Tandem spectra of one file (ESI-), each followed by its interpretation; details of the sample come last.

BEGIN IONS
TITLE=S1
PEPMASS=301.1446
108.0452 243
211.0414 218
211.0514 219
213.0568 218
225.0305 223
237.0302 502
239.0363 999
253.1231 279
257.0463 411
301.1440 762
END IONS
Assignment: Ion formula probably C18H21O4-. Much of the strong signal is not assigned to this ion. The spectrum may be mixed. Retention time: 511 s. Collision energy 35.

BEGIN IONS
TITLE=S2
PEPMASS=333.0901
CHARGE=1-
80.9744 77 CH2ClO2-
107.0499 262 C7H7O-
119.0502 46 C8H7O-
121.0655 154 C8H9O-
133.1262 30
145.0656 40 C10H9O- (loss of C8H9ClO3)
189.0556 76 C11H9O3- (loss of C7H9ClO)
253.1229 190 C17H17O2- (loss of CHClO2)
297.1129 999 C18H17O4- (loss of HCl)
298.1151 35
END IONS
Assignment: [M+Cl]- of C18H18O4; best candidate, uncertain: Enterolactone, O=C1OCC(Cc2cccc(O)c2)C1Cc1cccc(O)c1. Retention time: 519 s. Collision energy 35.
Ranked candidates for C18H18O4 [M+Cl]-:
Enterolactone, O=C1OCC(Cc2cccc(O)c2)C1Cc1cccc(O)c1: 0.70
Cc1ccc(O)c(C(=O)CCC(=O)c2cc(C)ccc2O)c1: 0.04
Hofmeisterin II, Cc1ccc(C(=O)CCC(=O)c2ccc(C)cc2O)c(O)c1: 0.03
none of these: 0.23

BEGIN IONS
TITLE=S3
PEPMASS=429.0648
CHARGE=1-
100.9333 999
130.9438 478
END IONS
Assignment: Reads as inorganic or metal-containing ion. Retention time: 519 s. Collision energy 35.

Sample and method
Organism or sample type: Homo sapiens
Acquired on: Thermo Fusion Tribrid Orbitrap
Preparation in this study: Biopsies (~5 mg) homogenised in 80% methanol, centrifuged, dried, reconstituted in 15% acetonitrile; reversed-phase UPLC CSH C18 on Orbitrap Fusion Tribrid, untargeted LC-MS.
This injection: material: colon biopsy; treatment: after FMT-AID; clinical group: ulcerative colitis; sample source: Biopsy; factor: Post-FMT
Title: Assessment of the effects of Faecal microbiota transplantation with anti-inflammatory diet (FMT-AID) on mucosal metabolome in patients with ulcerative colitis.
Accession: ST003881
